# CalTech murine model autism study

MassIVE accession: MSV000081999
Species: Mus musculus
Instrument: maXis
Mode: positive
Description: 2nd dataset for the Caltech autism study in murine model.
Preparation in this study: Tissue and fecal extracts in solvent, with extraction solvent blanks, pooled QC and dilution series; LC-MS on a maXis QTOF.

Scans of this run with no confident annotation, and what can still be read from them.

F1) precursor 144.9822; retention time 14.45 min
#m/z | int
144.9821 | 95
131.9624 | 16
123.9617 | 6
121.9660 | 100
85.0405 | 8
Likely inorganic or metal-containing ion.

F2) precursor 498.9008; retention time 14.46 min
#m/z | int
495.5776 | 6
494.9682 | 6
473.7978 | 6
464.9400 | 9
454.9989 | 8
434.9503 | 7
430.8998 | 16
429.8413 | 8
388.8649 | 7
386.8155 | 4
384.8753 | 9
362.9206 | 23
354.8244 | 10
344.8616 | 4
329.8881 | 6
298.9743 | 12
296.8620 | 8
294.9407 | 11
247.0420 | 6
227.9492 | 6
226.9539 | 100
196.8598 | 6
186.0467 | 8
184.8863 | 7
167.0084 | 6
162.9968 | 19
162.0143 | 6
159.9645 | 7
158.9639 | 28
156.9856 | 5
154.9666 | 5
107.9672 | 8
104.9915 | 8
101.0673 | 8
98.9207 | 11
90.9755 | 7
Likely inorganic or metal-containing ion. A better scan would help confirm this.

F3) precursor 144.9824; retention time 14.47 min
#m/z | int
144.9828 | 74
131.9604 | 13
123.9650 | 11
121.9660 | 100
Likely inorganic or metal-containing ion.

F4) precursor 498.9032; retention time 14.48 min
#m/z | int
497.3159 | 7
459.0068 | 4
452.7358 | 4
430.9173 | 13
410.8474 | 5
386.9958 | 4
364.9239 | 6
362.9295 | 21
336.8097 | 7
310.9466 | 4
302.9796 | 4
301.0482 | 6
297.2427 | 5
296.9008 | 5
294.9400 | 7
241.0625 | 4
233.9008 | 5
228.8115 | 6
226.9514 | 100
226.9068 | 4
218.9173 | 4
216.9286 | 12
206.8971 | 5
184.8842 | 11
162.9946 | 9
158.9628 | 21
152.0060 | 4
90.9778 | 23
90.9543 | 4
Likely inorganic or metal-containing ion. A better scan would help confirm this.

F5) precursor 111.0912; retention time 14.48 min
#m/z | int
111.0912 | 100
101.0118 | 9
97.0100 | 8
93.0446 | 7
Composition C6H11N2+; not identified further.

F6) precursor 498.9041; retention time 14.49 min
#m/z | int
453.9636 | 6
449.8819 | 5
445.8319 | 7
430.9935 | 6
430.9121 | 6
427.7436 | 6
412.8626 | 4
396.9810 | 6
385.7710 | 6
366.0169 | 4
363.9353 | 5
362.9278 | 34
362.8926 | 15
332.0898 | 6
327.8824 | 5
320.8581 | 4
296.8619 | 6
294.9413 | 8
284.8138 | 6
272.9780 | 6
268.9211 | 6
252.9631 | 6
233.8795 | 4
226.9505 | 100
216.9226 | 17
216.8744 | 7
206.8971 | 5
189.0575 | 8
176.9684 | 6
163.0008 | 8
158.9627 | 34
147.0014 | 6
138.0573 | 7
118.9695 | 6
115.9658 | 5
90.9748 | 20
Likely inorganic or metal-containing ion. A better scan would help confirm this.

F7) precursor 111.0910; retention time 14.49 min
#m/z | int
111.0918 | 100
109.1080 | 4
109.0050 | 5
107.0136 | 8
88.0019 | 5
Best ion formula, uncertain: C6H11N2+. A better scan would help confirm this.

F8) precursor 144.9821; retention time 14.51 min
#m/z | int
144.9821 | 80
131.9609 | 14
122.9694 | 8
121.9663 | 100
Likely inorganic or metal-containing ion.

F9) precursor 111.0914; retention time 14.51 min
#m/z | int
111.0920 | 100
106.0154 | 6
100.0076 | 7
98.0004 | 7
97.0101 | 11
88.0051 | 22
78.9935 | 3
Best ion formula, uncertain: C6H11N2+. A better scan would help confirm this.

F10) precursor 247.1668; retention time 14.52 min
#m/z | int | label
247.1682 | 66 | C12H19N6+ (precursor)
206.1425 | 19 | 
205.0125 | 6 | 
204.9680 | 6 | 
188.9889 | 6 | 
165.1097 | 7 | 
163.9074 | 10 | 
162.0657 | 9 | 
153.8729 | 8 | 
137.9867 | 7 | 
125.0894 | 9 | 
124.0856 | 100 | C6H10N3+ loss of C6H9N3
117.9580 | 9 | 
80.9500 | 30 | 
Composition C12H19N6+; not identified further. A better scan would help confirm this.

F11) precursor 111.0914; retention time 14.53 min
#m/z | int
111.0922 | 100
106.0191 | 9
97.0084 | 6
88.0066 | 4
Best ion formula, uncertain: C6H11N2+.

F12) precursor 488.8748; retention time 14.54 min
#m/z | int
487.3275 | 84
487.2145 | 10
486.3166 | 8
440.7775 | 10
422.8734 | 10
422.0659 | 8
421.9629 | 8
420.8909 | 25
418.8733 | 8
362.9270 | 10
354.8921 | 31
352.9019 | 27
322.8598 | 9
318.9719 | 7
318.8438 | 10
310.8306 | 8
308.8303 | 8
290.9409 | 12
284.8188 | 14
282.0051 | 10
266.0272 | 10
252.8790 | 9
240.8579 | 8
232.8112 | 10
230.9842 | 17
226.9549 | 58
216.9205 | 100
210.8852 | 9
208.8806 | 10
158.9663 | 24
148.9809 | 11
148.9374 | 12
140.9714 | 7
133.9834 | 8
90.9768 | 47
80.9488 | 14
Likely inorganic or metal-containing ion. A better scan would help confirm this.

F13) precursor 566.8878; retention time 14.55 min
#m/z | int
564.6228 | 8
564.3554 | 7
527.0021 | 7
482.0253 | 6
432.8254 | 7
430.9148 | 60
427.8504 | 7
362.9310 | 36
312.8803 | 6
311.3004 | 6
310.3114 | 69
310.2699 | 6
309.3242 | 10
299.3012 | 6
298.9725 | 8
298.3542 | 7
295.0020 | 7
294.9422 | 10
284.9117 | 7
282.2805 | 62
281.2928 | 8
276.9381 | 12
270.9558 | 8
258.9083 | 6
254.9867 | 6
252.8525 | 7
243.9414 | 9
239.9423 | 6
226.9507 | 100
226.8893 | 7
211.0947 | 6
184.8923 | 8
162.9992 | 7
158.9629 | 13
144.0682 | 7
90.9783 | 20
Likely inorganic or metal-containing ion. A better scan would help confirm this.

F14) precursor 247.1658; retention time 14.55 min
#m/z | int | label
247.1662 | 63 | C12H19N6+ (precursor)
212.1144 | 7 | 
206.2522 | 5 | 
206.1391 | 17 | C10H16N5+ loss of C2H3N
205.9931 | 5 | 
204.8530 | 8 | 
204.1220 | 15 | 
204.0863 | 9 | 
178.0582 | 8 | 
165.1107 | 10 | 
148.0869 | 6 | C8H10N3+ loss of C4H9N3
125.0829 | 15 | C5H9N4+ loss of C7H10N2
124.0864 | 100 | C6H10N3+ loss of C6H9N3
104.0083 | 8 | 
80.9475 | 25 | 
Best ion formula, uncertain: C12H19N6+. A better scan would help confirm this.

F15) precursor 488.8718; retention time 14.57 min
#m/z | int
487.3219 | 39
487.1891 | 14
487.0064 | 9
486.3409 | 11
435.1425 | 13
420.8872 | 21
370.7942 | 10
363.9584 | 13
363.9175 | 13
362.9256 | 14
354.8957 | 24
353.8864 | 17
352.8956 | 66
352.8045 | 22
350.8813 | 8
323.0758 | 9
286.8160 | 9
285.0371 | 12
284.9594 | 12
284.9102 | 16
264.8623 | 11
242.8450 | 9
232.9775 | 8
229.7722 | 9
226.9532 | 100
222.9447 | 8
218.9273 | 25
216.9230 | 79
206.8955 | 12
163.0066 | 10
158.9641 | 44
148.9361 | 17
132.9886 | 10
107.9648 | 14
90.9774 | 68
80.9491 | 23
Likely inorganic or metal-containing ion. A better scan would help confirm this.

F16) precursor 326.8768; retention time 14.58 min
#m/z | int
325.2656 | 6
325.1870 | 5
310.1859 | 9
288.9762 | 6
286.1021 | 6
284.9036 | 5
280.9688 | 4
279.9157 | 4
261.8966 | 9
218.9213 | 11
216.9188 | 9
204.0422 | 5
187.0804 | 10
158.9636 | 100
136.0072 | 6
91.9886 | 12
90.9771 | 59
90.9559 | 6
Probably not a sample metabolite as such: salt cluster ion, C2H4O4Cl2F3Na3K+.
